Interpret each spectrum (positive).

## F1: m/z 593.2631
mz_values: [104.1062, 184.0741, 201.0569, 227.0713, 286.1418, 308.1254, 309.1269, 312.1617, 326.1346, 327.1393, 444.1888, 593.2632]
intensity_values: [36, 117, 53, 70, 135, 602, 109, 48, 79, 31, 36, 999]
annotation: ["C5H14NO+", "C10H11NNaO+", null, "C15H10NNa+•", "C15H21NNaO3+", "C17H19NNaO3+", null, null, null, null, null, "C34H38N2NaO6+ (precursor)"]
Identity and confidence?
Tentative composition C34H38N2NaO6+. Class: Benzodioxoles. tR 7.2 min.

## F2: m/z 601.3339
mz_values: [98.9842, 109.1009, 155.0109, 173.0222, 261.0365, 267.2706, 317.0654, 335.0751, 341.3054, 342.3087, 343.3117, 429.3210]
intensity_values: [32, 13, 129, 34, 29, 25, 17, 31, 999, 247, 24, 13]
annotation: [null, null, "C3H8O5P+", null, null, null, null, null, "C21H41O3+", null, null, null]
Annotation?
Probably LPI 18:0, C27H53O12P, as [M+H]+. tR 7.4 min.

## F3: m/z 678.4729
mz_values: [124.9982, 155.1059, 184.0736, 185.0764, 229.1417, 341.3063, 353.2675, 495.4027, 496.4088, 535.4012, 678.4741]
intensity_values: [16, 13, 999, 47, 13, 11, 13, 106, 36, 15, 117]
annotation: [null, null, "C5H15NO4P+", null, null, null, null, "C30H55O5+ (C5H14NO4P lost)", null, null, "C35H69NO9P+ (precursor)"]
Identity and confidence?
C35H69NO9P+; most likely C35H68NO9P as [M+H]+. No structure assigned. Class: Glycerophospholipids. tR 8.5 min.

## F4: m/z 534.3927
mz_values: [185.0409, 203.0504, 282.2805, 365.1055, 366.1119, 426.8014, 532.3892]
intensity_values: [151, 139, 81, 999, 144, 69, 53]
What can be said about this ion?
Tentative composition C33H53NNaO3+. This ion alone may not settle the call. Some main peaks are unassigned, so the spectrum may be mixed. tR 10.3 min.

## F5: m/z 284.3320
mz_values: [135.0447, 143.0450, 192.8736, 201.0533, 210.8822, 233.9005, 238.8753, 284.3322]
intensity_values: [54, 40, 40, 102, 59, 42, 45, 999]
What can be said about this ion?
Tentative composition C19H42N+. tR 11.9 min.

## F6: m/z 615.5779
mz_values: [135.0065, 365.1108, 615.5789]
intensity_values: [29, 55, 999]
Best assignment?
Tentative composition C38H76N2NaO2+. This ion alone may not settle the call. tR 11.9 min.

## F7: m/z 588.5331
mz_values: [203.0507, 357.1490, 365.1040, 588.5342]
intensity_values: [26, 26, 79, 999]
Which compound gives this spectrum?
The ion is C36H71NNaO3+. This ion alone may not settle the call. tR 12.1 min.

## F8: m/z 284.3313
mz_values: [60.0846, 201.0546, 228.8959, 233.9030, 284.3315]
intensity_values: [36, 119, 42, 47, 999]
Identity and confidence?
Tentative composition C19H42N+. tR 12.9 min.

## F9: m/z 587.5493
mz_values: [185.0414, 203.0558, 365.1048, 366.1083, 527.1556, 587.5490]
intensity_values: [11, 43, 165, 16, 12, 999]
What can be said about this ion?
The ion is C36H72N2NaO2+. This ion alone may not settle the call. tR 13.1 min.

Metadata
Source given for the study: food metagenome
MS platform: maXis
Preparation in this study: Standard ethanol extraction of food; C18 reversed-phase UHPLC, Bruker maXis Impact, positive polarity LC-MS/MS.
Material: Bagel
Method: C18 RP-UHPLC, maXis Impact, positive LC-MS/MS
Extract: ethanol
Data set: GFOP - Food - Plate13 complex
